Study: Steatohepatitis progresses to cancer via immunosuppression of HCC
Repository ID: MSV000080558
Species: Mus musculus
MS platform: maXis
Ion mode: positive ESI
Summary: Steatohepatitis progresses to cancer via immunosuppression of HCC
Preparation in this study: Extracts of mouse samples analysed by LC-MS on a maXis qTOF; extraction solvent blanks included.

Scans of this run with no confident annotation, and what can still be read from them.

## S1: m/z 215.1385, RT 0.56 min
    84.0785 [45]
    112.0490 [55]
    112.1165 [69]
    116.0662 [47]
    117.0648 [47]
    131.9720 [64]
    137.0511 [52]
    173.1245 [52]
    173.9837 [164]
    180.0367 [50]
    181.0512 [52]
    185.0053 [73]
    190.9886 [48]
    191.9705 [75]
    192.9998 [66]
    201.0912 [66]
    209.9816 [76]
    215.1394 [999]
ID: Tentative composition C10H19N2O3+. A better scan would help confirm this.

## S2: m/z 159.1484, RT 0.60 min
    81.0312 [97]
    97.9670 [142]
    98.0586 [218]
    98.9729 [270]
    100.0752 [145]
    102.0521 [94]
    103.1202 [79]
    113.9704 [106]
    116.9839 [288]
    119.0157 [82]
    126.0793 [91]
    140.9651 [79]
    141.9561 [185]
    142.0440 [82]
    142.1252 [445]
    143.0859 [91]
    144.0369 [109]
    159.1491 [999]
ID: Tentative composition C8H19N2O+. A better scan would help confirm this.

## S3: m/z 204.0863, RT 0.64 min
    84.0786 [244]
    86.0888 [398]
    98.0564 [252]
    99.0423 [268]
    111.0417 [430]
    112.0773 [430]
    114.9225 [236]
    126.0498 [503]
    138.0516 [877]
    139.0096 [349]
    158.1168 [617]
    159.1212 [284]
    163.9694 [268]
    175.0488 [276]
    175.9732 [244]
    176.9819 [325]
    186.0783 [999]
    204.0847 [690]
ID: Tentative composition C8H14NO5+.

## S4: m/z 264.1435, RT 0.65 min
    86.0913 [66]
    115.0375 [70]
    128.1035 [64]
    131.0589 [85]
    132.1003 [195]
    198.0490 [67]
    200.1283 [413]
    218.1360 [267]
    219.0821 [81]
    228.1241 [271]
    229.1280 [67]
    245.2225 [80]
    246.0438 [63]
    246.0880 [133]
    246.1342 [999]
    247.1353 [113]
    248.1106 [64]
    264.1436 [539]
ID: The ion is C11H22NO6+. A better scan would help confirm this.

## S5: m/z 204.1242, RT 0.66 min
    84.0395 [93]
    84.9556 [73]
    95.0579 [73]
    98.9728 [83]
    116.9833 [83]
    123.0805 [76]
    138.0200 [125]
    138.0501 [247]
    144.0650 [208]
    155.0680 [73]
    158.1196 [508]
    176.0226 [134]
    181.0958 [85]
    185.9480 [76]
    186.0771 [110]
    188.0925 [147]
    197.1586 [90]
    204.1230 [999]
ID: Tentative composition C9H18NO4+. A better scan would help confirm this.

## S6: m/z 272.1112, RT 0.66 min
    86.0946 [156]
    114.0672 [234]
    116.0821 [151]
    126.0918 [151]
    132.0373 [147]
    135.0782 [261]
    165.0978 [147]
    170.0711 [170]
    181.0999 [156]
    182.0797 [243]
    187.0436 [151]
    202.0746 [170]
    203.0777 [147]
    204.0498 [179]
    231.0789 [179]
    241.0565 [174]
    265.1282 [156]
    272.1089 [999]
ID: Tentative composition C10H19NNaO6+. This ion alone may not settle the call.

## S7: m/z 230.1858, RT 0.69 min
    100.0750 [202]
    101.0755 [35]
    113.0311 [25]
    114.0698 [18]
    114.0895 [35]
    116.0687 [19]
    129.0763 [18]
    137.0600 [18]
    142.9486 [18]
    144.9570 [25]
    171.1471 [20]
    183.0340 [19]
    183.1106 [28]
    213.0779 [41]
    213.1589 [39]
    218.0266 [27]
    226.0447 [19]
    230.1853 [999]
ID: Tentative composition C11H24N3O2+. Estimated probability 0.58.
Peak assignments: 230.1853 C11H24N3O2+ (precursor); 213.1589 C11H21N2O2+ loss of NH3; 100.0750 C5H10NO+ loss of C6H14N2O

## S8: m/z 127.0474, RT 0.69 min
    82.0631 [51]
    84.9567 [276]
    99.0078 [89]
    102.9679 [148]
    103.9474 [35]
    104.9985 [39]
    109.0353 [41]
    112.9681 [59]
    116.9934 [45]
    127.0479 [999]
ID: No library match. No confident formula. Neutral losses: H2O to 109.0353.

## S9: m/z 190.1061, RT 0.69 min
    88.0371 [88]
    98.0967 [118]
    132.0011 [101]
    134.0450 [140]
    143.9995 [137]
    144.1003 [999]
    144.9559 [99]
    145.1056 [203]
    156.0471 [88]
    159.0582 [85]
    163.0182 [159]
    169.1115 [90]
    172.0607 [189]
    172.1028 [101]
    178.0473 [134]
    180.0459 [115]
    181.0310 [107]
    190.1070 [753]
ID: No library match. No confident formula. Neutral losses: CH2O2 to 144.1003. Low-mass fragments fit 98.0967 C6H12N+.

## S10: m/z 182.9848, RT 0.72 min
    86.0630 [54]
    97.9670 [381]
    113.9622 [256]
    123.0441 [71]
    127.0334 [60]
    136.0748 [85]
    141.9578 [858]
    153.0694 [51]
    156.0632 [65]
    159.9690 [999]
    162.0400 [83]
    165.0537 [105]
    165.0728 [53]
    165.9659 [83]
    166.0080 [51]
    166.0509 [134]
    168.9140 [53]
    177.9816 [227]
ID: Reads as inorganic or metal-containing ion. Estimated probability 0.80.

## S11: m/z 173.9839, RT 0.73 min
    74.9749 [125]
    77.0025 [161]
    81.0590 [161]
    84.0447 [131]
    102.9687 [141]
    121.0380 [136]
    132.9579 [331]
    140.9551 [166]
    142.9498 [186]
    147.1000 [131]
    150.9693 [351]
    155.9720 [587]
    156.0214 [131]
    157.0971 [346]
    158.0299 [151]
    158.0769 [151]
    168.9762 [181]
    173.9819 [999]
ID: Reads as inorganic or metal-containing ion. A better scan would help confirm this. Estimated probability 0.76.

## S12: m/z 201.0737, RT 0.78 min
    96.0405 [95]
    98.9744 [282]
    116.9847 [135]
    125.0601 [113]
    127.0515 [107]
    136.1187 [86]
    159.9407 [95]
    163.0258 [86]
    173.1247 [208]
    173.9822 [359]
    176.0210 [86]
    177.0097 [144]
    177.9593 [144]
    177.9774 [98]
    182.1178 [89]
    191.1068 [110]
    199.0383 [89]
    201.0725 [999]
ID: Tentative composition C7H14NaO5+. This ion alone may not settle the call.

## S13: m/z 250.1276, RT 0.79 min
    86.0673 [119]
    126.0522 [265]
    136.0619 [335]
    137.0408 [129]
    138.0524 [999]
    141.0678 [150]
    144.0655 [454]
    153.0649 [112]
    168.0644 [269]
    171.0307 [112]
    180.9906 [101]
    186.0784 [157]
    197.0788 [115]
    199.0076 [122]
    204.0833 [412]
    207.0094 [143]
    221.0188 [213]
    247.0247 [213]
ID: The ion is C10H20NO6+. A better scan would help confirm this.

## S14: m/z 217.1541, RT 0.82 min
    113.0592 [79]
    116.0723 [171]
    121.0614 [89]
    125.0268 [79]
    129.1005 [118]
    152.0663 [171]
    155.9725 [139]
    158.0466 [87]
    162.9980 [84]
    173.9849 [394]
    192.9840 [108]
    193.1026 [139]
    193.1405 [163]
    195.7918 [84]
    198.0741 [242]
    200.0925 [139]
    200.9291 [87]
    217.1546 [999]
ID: Tentative composition C10H21N2O3+. A better scan would help confirm this.

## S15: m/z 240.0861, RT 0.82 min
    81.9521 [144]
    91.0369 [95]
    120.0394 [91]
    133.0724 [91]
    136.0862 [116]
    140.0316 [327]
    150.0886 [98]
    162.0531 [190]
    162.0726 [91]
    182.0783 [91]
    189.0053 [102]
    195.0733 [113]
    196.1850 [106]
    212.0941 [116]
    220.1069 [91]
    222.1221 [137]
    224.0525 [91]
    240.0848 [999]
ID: Tentative composition C11H14NO5+. A better scan would help confirm this.
